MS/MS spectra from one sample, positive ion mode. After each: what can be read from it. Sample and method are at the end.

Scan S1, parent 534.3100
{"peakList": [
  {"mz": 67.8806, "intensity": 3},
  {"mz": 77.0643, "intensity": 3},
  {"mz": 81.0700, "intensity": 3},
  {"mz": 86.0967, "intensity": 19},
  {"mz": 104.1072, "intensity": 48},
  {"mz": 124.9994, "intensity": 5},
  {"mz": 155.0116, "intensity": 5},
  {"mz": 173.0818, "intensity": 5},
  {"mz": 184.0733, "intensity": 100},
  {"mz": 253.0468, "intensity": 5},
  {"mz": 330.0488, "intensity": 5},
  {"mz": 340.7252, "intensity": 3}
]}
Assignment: By mass alone: 104.1072 C5H14NO+, 86.0967 C5H12N+. Often a marker: 104.1072 (choline); isomers are possible. RT 303 s.

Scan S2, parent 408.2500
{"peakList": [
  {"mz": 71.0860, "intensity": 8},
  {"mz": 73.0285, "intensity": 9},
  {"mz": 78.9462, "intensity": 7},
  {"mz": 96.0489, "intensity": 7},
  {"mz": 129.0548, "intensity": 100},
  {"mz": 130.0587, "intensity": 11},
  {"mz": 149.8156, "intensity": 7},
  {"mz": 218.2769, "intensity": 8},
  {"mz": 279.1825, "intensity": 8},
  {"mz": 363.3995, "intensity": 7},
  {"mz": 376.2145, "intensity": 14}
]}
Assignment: By mass alone: 129.0548 C6H9O3+, 73.0285 C3H5O2+, 71.0860 C5H11+. RT 285 s.

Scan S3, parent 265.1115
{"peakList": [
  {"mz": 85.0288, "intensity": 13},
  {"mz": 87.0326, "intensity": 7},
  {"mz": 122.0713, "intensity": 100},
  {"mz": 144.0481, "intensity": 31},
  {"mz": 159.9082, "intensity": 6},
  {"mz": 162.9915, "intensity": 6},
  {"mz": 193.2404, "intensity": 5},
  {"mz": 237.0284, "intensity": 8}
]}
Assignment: Composition C12H17N4OS+; not identified further. A better scan would help confirm this. RT 24 s.
Assigned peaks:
- 144.0481: C6H10NOS+
- 122.0713: C6H8N3+

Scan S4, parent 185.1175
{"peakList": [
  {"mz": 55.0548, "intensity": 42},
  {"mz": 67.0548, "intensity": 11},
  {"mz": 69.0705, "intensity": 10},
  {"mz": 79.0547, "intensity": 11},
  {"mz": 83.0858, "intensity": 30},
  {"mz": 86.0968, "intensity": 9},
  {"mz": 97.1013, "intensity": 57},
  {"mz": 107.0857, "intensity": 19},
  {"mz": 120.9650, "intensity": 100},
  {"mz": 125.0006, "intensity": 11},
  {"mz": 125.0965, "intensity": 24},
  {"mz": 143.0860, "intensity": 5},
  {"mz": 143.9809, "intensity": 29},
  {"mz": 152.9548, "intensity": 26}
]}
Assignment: Composition C10H17O3+; not identified further. RT 453 s.
Assigned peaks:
- 125.0965: C8H13O+ (loss of C2H4O2)
- 107.0857: C8H11+ (loss of C2H6O3)
- 97.1013: C7H13+ (loss of C3H4O3)
- 83.0858: C6H11+
- 79.0547: C6H7+
- 69.0705: C5H9+
- 67.0548: C5H7+
- 55.0548: C4H7+

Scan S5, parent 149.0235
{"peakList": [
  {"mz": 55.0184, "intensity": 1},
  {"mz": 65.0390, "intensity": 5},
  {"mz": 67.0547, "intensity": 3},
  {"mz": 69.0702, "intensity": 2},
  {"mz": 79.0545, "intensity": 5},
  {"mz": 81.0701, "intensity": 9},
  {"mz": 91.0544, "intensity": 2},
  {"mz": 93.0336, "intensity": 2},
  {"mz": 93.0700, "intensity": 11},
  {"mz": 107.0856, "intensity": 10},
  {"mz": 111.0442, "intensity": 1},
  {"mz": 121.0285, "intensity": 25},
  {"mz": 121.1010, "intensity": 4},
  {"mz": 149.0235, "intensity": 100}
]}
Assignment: Composition C8H5O3+; not identified further. RT 404 s.

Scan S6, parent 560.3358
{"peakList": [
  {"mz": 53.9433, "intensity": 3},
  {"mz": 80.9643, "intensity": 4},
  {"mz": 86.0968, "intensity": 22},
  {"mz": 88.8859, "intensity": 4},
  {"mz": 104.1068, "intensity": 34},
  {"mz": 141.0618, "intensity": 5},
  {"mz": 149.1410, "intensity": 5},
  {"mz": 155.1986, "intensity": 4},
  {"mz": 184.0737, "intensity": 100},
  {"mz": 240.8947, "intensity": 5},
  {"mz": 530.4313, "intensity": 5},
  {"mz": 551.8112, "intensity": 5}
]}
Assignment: Ion C28H51NO8P+, likely [M+H]+ of C28H50NO8P; structure open. RT 325 s.
Assigned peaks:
- 184.0737: C5H15NO4P+
- 104.1068: C5H14NO+
- 86.0968: C5H12N+

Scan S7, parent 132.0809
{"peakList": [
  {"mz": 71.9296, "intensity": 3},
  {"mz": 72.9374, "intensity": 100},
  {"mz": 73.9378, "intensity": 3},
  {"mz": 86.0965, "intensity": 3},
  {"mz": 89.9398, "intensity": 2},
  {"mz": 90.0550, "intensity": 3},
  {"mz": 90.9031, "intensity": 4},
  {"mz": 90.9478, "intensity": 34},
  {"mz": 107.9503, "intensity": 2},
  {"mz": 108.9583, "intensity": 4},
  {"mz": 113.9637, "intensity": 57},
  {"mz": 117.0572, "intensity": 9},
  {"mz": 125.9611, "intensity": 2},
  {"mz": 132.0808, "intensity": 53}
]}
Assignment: Ion formula probably C9H10N+. Some main peaks are unassigned, so the spectrum may be mixed. RT 52 s.

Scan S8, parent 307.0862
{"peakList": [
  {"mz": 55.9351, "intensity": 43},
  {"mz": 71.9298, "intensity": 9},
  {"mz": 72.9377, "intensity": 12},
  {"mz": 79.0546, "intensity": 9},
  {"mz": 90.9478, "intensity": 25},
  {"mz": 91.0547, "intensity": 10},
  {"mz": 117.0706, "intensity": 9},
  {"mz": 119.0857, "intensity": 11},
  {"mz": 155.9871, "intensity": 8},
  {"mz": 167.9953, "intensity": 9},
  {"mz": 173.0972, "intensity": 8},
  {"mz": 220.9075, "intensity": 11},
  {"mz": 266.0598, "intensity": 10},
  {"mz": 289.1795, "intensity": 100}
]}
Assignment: By mass alone: 119.0857 C9H11+, 117.0706 C9H9+, 91.0547 C7H7+, 79.0546 C6H7+. RT 264 s.

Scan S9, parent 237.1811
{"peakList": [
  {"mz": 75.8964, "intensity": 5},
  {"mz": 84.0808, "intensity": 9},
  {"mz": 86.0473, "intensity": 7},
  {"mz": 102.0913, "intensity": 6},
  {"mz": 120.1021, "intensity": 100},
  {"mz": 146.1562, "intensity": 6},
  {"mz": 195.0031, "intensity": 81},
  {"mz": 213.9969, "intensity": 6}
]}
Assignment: By mass alone: 120.1021 C5H14NO2+, 102.0913 C5H12NO+. RT 18 s.

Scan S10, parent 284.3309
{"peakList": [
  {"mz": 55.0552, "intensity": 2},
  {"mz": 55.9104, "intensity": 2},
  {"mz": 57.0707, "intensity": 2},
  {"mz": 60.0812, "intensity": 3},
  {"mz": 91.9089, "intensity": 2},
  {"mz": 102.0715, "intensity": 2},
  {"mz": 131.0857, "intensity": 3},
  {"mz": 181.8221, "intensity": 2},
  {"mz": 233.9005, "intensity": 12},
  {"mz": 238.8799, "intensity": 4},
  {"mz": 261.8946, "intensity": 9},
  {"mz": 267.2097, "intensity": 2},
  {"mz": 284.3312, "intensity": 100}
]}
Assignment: Ion formula probably C19H42N+. The call may need more than this one scan. RT 418 s.

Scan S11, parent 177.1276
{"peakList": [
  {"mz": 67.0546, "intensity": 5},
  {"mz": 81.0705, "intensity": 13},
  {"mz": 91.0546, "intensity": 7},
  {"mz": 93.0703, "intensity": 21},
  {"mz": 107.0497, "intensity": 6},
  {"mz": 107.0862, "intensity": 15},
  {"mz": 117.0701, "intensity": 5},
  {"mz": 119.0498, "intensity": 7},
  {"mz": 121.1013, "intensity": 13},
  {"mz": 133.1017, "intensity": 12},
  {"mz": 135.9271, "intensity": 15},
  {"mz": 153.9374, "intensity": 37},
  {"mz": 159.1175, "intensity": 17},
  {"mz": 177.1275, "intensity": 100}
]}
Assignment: Composition C12H17O+; not identified further. RT 456 s.
Assigned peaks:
- 177.1275: C12H17O+ precursor
- 159.1175: C12H15+ (loss of H2O)
- 133.1017: C10H13+ (loss of C2H4O)
- 121.1013: C9H13+ (loss of C3H4O)
- 119.0498: C8H7O+ (loss of C4H10)
- 117.0701: C9H9+ (loss of C3H8O)
- 107.0862: C8H11+ (loss of C4H6O)
- 107.0497: C7H7O+ (loss of C5H10)
- 93.0703: C7H9+ (loss of C5H8O)
- 91.0546: C7H7+ (loss of C5H10O)
- 81.0705: C6H9+ (loss of C6H8O)
- 67.0546: C5H7+

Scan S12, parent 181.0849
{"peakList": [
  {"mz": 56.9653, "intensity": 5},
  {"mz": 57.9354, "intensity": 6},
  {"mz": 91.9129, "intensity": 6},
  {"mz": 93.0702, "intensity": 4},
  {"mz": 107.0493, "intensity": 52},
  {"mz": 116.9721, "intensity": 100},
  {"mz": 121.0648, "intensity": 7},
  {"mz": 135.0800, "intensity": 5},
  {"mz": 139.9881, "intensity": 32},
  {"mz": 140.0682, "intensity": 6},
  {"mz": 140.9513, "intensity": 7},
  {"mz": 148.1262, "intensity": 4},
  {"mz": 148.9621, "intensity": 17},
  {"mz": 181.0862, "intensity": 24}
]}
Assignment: By mass alone: 121.0648 C8H9O+, 107.0493 C7H7O+. RT 163 s.

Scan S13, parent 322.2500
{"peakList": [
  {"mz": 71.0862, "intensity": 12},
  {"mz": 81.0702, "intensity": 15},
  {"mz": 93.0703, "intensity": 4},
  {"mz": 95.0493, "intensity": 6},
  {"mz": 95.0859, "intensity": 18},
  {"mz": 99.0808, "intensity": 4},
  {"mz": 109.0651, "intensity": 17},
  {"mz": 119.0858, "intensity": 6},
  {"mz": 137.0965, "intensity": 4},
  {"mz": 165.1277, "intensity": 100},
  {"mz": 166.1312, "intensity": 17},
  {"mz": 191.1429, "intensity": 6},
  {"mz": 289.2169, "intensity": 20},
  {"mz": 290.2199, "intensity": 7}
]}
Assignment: Ranked ion formulas (unconfirmed): C16H37NO3P+ 0.26. By mass alone: 165.1277 C11H17O+, 119.0858 C9H11+, 109.0651 C7H9O+, 95.0859 C7H11+, 95.0493 C6H7O+, 81.0702 C6H9+, 71.0862 C5H11+. RT 426 s.

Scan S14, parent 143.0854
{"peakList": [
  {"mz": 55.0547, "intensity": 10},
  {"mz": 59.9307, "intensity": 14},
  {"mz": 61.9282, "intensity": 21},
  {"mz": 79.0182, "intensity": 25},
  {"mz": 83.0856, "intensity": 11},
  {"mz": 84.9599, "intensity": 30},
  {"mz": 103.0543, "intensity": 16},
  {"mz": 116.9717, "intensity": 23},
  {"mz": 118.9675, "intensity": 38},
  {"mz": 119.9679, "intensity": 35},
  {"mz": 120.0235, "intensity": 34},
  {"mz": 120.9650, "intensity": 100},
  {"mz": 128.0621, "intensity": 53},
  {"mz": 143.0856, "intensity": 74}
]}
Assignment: Ion formula probably C11H11+. Possibly formed in the source. Some main peaks are unassigned, so the spectrum may be mixed. RT 395 s.

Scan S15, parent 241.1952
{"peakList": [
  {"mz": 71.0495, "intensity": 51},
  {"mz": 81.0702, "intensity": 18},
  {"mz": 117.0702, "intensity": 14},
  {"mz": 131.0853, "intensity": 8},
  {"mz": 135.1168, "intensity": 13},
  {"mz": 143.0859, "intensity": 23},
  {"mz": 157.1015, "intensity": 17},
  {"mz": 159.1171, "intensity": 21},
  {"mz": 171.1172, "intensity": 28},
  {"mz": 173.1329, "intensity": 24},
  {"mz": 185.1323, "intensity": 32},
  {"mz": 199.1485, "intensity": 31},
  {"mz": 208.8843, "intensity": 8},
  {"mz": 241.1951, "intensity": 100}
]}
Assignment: Ion formula probably C18H25+. RT 351 s.
Assigned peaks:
- 241.1951: C18H25+ precursor
- 199.1485: C15H19+ (loss of C3H6)
- 185.1323: C14H17+ (loss of C4H8)
- 173.1329: C13H17+ (loss of C5H8)
- 171.1172: C13H15+ (loss of C5H10)
- 159.1171: C12H15+ (loss of C6H10)
- 157.1015: C12H13+ (loss of C6H12)
- 143.0859: C11H11+ (loss of C7H14)
- 135.1168: C10H15+
- 131.0853: C10H11+
- 117.0702: C9H9+
- 81.0702: C6H9+

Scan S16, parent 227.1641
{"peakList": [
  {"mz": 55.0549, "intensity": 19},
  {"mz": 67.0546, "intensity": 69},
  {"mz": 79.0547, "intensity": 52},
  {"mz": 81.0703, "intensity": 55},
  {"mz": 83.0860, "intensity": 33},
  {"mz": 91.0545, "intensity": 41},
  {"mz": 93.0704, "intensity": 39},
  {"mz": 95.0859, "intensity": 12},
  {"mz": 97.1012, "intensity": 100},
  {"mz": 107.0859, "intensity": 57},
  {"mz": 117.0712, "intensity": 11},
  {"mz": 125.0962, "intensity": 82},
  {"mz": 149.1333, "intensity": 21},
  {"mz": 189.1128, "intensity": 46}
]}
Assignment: Composition C13H23O3+; not identified further. A better scan would help confirm this. RT 307 s.
Assigned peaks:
- 149.1333: C11H17+ (loss of C2H6O3)
- 125.0962: C8H13O+
- 107.0859: C8H11+
- 97.1012: C7H13+
- 95.0859: C7H11+
- 93.0704: C7H9+
- 91.0545: C7H7+
- 83.0860: C6H11+
- 81.0703: C6H9+
- 79.0547: C6H7+
- 67.0546: C5H7+
- 55.0549: C4H7+

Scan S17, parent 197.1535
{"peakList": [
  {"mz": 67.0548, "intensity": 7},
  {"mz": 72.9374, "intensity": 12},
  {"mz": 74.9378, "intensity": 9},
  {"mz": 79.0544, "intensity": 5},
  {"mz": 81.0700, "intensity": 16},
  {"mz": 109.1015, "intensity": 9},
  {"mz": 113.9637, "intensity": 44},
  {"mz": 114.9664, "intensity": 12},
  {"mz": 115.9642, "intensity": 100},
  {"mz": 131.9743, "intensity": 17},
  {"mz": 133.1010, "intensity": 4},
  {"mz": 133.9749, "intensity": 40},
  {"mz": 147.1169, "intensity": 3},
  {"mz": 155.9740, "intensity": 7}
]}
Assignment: Ion formula probably C12H21O2+. Some main peaks are unassigned, so the spectrum may be mixed. RT 384 s.

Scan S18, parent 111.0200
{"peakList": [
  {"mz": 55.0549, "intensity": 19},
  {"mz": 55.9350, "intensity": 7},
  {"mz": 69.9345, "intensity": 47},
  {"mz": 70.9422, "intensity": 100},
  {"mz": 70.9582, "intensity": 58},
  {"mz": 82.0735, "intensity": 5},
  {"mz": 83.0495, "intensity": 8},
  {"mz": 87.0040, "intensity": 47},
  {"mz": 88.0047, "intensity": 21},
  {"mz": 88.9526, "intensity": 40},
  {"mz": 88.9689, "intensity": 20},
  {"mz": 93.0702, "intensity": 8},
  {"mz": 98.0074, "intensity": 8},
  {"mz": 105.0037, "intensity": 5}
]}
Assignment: Likely inorganic or metal-containing ion. RT 131 s.

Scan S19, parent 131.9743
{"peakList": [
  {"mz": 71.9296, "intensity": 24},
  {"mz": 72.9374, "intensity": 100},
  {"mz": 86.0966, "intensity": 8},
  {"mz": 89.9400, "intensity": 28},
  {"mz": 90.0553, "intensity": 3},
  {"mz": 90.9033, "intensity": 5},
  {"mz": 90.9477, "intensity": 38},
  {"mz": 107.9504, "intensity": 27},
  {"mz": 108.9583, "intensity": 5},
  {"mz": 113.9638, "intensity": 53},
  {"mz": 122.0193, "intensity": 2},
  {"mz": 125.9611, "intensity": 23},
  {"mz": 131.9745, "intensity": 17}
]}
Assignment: Likely inorganic or metal-containing ion. RT 43 s.

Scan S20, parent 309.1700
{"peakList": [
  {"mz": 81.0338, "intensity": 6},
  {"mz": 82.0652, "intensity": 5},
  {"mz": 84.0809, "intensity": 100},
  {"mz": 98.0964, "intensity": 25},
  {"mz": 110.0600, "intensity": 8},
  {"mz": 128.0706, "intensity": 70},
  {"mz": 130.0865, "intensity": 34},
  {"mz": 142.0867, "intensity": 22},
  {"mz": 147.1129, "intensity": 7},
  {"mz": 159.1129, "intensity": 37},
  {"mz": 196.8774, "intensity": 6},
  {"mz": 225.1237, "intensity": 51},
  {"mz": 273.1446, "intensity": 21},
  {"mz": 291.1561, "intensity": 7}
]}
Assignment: By mass alone: 159.1129 C7H15N2O2+, 147.1129 C6H15N2O2+, 142.0867 C7H12NO2+, 130.0865 C6H12NO2+, 128.0706 C6H10NO2+, 110.0600 C6H8NO+, 98.0964 C6H12N+, 84.0809 C5H10N+, 81.0338 C5H5O+. Often a marker: 84.0809 (lysine or pipecolate immonium); isomers are possible. RT 18 s.

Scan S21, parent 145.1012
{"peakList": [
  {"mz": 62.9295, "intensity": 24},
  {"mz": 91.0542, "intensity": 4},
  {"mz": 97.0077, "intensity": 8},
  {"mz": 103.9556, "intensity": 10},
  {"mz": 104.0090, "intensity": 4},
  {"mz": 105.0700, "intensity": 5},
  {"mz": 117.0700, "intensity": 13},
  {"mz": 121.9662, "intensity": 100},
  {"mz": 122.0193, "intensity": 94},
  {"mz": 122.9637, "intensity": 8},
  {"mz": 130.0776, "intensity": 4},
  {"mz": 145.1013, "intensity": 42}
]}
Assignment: Ion formula probably C11H13+. Possibly formed in the source. Some main peaks are unassigned, so the spectrum may be mixed. RT 380 s.

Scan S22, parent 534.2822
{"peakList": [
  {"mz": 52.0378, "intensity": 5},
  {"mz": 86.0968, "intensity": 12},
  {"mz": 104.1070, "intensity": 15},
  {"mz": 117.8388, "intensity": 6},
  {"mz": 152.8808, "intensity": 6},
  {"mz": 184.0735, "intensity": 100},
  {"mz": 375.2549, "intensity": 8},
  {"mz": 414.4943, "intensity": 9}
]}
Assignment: Ranked ion formulas (unconfirmed): C25H45NO9P+ 0.24. By mass alone: 104.1070 C5H14NO+, 86.0968 C5H12N+. Often a marker: 104.1070 (choline); isomers are possible. RT 269 s.

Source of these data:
Species: Mus musculus
Instrument: Q Exactive
Study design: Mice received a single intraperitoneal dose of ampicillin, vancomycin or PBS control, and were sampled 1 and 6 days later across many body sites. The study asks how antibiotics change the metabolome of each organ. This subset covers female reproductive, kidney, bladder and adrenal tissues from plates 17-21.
Extract: methanol-water (1:1)
Method: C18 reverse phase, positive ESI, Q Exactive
Material: kidney
Sex: female
Study: ABX 3D Mouse Plates 17-21
Accession: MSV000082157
